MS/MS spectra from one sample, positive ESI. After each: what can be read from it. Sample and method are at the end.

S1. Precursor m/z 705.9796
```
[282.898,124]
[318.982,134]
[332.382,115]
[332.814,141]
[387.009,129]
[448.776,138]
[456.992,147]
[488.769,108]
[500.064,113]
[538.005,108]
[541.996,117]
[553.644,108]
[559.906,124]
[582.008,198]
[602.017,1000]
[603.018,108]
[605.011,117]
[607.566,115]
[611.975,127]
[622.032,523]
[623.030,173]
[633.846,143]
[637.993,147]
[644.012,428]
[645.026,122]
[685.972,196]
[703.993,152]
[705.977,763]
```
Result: Mass differences fit HF to 685.972. Elutes at 0.1 min.

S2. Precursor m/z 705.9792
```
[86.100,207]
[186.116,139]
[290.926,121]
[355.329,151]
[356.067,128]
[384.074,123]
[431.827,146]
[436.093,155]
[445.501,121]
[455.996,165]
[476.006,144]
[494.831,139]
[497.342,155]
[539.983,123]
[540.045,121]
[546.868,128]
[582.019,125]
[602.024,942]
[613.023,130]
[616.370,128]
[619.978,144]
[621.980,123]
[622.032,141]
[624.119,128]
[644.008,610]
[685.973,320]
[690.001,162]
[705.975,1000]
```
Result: Mass differences fit HF to 685.973, C3H2O3 to 619.978. Elutes at 1.7 min.

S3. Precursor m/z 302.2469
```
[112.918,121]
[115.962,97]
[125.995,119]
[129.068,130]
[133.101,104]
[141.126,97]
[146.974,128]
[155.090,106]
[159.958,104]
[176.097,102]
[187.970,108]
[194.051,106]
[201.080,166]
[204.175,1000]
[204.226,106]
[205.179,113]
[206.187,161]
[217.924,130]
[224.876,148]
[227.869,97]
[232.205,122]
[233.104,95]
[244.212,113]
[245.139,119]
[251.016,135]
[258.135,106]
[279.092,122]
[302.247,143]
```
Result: Tentative composition C20H32NO+. Much of the strong signal is not assigned to this ion. Elutes at 5.3 min.

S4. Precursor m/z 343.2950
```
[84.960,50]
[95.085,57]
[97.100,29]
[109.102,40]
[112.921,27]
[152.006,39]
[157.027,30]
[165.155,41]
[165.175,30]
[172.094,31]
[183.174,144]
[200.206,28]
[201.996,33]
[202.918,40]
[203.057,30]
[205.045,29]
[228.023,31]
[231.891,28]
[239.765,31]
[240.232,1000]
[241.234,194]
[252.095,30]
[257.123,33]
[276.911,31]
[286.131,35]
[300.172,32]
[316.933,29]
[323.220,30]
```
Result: The ion is C19H39N2O3+. Class: Carboxylic acids and derivatives. This scan alone may not settle the call. Confidence 0.97. Elutes at 5.4 min.
Peak assignments: 95.085: C7H11+; 183.174: C12H23O+; 240.232: C15H30NO+

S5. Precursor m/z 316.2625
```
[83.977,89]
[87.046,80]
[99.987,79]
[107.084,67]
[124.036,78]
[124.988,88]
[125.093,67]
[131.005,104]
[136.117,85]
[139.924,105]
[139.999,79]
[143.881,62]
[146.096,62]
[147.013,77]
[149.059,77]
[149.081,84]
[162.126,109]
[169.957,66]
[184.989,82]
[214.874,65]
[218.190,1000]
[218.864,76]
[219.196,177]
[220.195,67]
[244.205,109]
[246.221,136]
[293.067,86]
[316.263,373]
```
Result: Tentative composition C21H34NO+. Confidence 0.53. Elutes at 5.6 min.
Peak assignments: 107.084: C8H11+; 146.096: C10H12N+; 218.190: C15H24N+; 244.205: C17H26N+; 246.221: C17H28N+; 316.263: C21H34NO+ precursor

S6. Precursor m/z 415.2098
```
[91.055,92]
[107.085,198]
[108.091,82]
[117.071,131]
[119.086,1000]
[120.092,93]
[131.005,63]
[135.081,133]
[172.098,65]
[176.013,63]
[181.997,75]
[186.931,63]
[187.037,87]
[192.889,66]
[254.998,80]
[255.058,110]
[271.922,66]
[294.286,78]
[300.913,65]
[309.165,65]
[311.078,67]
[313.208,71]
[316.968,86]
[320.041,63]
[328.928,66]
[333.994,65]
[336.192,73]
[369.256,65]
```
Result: Tentative composition C24H31O6+. Confidence 0.78. Elutes at 6.1 min.
Peak assignments: 91.055: C7H7+; 107.085: C8H11+; 119.086: C9H11+; 135.081: C9H11O+

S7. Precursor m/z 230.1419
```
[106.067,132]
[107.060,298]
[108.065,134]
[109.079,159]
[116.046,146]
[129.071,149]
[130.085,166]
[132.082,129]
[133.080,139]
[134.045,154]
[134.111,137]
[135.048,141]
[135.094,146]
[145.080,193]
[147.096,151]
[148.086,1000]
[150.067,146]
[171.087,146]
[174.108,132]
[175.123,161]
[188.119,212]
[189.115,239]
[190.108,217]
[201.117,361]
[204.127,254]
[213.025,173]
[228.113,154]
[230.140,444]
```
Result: Tentative composition C12H16N5+. This spectrum alone may not be enough to confirm it. Much of the strong signal is not assigned to this ion. Elutes at 10.4 min.

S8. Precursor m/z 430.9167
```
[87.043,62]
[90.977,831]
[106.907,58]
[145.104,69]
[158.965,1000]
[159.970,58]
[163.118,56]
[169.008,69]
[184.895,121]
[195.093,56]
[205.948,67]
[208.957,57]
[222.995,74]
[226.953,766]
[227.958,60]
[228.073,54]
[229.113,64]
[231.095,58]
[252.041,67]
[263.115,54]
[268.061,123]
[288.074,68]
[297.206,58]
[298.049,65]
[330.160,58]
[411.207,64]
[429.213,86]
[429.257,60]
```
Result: Likely inorganic or metal-containing ion. Confidence 0.80. Elutes at 11.0 min.

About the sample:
Listed for the study as a whole: Homo sapiens, Rattus norvegicus
MS platform: maXis
Preparation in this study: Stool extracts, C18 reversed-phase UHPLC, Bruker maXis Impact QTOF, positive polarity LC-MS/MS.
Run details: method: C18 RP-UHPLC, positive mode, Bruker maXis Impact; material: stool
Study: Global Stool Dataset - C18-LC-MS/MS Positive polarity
Keywords: Stool
